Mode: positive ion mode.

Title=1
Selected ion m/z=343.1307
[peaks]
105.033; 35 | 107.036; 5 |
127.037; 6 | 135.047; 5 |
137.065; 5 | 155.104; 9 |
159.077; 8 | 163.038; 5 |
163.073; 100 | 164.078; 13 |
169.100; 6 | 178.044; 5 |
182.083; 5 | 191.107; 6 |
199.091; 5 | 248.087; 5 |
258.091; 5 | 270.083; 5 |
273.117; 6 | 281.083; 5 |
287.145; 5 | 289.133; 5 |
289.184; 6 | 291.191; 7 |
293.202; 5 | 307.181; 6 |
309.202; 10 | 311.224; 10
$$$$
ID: Tentative composition C13H24N2NaO5S+. This spectrum alone may not be enough to confirm it. (p = 0.55). Retention time: 3.7 min.
Peak formulas, by exact mass: 105.033 C7H5O+ | 135.047 C5H11O2S+ | 163.038 C9H7O3+ | 182.083 C6H16NO3S+ | 281.083 C12H18NaO4S+ (CH6N2O lost)

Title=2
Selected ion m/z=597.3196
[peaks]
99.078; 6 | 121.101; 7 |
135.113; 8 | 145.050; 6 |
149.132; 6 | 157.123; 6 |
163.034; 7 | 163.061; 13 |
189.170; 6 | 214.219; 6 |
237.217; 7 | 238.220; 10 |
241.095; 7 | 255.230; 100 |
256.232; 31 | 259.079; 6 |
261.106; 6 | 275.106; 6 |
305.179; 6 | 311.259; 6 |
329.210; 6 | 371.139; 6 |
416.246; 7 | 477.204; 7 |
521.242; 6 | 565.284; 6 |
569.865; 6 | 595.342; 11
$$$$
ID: Tentative composition C38H45O6+. A better scan would help confirm this. (p = 0.87). Retention time: 4.4 min.
Peak formulas, by exact mass: 121.101 C9H13+ | 145.050 C6H9O4+ | 149.132 C11H17+ | 157.123 C9H17O2+ | 237.217 C16H29O+ | 255.230 C16H31O2+ | 275.106 C19H15O2+ | 311.259 C19H35O3+ | 329.210 C21H29O3+
Candidates for C19H22O3 [2M+H]+, with the chance of each: acerogenin A, Oc1ccc2cc1Oc1ccc(cc1)CCC(O)CCCC2 27% | Acerogenin B, Oc1ccc2cc1Oc1ccc(cc1)CCCCC(O)CC2 20% | Oc1cc2ccc1Oc1ccc(cc1)CCC(O)CCCC2 3% | other 50%

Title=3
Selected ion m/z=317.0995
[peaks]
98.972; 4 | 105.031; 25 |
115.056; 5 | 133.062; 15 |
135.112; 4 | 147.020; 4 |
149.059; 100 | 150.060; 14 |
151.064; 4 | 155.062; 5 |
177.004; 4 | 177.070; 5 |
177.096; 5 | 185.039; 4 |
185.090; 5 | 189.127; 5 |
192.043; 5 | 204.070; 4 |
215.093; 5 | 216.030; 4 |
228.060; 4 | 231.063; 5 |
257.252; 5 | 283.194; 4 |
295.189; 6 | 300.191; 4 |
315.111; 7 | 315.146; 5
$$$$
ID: Tentative composition C15H18NaO6+. (p = 0.55). Retention time: 3.5 min.
Peak formulas, by exact mass: 133.062 C7H10NaO+ | 149.059 C9H9O2+ | 177.070 C14H9+ | 189.127 C13H17O+

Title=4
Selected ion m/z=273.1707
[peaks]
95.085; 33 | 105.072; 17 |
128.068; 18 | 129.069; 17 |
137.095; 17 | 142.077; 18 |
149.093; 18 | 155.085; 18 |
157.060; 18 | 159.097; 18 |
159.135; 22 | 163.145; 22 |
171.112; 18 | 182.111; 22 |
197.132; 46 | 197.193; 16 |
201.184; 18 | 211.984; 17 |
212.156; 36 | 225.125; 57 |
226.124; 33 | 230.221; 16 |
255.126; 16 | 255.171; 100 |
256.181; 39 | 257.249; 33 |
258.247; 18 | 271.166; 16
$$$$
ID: Tentative composition C14H25O5+. A better scan would help confirm this. Some main peaks are unassigned, so the spectrum may be mixed. Retention time: 6.2 min.

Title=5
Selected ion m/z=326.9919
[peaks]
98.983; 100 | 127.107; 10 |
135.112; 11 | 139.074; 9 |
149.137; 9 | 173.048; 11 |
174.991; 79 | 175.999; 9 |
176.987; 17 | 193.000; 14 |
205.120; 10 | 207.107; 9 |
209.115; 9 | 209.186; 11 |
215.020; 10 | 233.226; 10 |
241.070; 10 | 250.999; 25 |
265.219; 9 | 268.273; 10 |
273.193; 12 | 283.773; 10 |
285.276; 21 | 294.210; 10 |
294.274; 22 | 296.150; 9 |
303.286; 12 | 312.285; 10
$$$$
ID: Tentative composition C13H9Cl2N2O4+. Retention time: 4.9 min.

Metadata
Source: Homo sapiens
MS platform: maXis
Preparation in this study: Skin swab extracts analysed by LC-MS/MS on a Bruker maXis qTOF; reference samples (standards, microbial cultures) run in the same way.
Material: skin swab
Data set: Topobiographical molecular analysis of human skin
